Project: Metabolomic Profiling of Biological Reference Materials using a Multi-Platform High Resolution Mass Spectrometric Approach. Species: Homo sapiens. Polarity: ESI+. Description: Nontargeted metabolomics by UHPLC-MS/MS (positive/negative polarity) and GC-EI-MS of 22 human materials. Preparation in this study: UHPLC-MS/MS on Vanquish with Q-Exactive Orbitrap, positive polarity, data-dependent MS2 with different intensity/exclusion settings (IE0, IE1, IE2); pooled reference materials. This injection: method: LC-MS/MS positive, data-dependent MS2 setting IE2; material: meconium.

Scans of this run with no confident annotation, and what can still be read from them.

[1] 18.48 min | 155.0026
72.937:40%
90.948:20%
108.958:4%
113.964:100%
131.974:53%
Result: Likely inorganic or metal-containing ion. Estimated probability 0.80.

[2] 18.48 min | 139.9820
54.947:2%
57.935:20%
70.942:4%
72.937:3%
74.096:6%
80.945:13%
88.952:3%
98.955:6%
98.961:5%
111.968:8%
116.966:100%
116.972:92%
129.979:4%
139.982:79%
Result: Likely inorganic or metal-containing ion. Estimated probability 0.80.

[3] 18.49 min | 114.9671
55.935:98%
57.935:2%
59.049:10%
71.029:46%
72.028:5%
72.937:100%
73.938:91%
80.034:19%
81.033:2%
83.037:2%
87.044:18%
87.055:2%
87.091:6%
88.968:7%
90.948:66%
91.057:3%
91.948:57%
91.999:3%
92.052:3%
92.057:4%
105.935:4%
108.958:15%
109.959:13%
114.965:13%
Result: Likely inorganic or metal-containing ion. Estimated probability 0.80.

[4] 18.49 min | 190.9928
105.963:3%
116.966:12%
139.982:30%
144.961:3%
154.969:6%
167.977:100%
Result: Likely inorganic or metal-containing ion. Estimated probability 0.80.

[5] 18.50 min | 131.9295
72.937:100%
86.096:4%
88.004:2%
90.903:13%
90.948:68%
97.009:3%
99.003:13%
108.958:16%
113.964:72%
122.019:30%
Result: Likely inorganic or metal-containing ion. Estimated probability 0.80.

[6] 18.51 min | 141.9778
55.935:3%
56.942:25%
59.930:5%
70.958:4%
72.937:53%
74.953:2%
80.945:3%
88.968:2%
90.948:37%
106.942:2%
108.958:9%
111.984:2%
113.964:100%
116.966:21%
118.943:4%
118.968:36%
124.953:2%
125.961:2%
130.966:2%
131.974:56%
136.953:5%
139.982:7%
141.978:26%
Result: Likely inorganic or metal-containing ion. Estimated probability 0.80.

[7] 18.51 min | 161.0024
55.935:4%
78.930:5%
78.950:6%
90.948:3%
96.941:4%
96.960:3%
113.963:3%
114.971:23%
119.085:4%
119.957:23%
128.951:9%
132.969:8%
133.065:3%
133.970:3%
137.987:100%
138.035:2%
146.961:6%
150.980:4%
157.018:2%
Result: Likely inorganic or metal-containing ion. Estimated probability 0.80.

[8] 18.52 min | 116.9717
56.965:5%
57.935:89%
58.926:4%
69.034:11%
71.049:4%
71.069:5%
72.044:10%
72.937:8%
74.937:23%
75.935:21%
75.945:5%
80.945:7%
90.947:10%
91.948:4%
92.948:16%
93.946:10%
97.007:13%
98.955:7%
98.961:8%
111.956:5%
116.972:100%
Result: Likely inorganic or metal-containing ion. Estimated probability 0.80.

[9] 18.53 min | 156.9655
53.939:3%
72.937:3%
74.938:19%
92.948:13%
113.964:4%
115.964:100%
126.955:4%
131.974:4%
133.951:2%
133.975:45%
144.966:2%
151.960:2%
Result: Likely inorganic or metal-containing ion. Estimated probability 0.80.

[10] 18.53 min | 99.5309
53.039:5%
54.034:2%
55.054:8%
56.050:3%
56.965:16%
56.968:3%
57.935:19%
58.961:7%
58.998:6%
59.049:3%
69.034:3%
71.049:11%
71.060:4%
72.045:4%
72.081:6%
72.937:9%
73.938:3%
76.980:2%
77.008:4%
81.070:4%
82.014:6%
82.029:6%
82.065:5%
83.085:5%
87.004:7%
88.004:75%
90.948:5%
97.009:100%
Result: No confident match or formula.

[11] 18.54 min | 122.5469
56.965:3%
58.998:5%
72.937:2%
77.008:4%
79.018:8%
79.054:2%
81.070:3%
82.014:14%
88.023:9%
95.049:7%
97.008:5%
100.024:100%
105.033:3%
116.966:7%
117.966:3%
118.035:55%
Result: Unassigned.

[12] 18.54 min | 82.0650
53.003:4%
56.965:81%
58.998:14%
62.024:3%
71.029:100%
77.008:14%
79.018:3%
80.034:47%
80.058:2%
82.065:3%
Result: The ion is C5H8N+. Another ion of the same compound would help confirm this. Much of the strong signal is not assigned to this ion.

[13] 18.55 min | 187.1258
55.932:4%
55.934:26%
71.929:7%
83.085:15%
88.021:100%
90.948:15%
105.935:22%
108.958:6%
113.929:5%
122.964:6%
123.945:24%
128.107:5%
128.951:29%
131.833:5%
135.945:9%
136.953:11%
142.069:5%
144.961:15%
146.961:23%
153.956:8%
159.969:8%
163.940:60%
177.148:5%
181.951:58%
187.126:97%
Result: The ion is C9H19N2S+. This scan alone may not settle the call. Much of the strong signal is not assigned to this ion.

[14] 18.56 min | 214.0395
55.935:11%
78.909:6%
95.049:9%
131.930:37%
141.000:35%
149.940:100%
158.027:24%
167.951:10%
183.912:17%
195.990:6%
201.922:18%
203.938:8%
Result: Likely inorganic or metal-containing ion. Estimated probability 0.80.

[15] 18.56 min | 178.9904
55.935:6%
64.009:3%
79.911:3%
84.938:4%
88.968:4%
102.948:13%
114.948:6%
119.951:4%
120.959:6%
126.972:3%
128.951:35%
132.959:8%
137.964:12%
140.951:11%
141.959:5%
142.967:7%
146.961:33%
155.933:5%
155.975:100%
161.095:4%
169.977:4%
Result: Likely inorganic or metal-containing ion. Estimated probability 0.80.

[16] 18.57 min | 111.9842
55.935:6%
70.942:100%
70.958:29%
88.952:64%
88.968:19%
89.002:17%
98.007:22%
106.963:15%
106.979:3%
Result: Likely inorganic or metal-containing ion. Estimated probability 0.80.

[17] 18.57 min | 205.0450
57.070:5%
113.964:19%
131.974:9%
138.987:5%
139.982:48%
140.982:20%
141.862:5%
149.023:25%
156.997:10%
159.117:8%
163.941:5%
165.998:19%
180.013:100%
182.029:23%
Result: Unassigned.

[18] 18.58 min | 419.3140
57.070:43% C4H9+
71.086:100% C5H11+
78.982:6%
85.101:57% C6H13+
127.148:6% C9H19+
149.023:63% C8H5O3+
Result: C26H43O4+; most likely C26H42O4 as [M+H]+. No structure assigned. Class: Benzene and substituted derivatives. Estimated probability 0.97.
Structure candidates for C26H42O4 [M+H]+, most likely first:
  Diisononyl phthalate, CC(C)CCCCCCOC(=O)c1ccccc1C(=O)OCCCCCCC(C)C 30%
  Bis(3,5,5-trimethylhexyl) phthalate, CC(CCOC(=O)c1ccccc1C(=O)OCCC(C)CC(C)(C)C)CC(C)(C)C 5%
  bis(2,4-dimethylheptyl) benzene-1,2-dicarboxylate, CCCC(C)CC(C)COC(=O)c1ccccc1C(=O)OCC(C)CC(C)CCC 3%
  not listed 62%

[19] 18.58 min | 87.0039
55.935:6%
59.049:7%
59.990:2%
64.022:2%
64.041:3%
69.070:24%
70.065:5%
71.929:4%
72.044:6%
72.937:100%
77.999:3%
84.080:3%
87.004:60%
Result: Unknown.
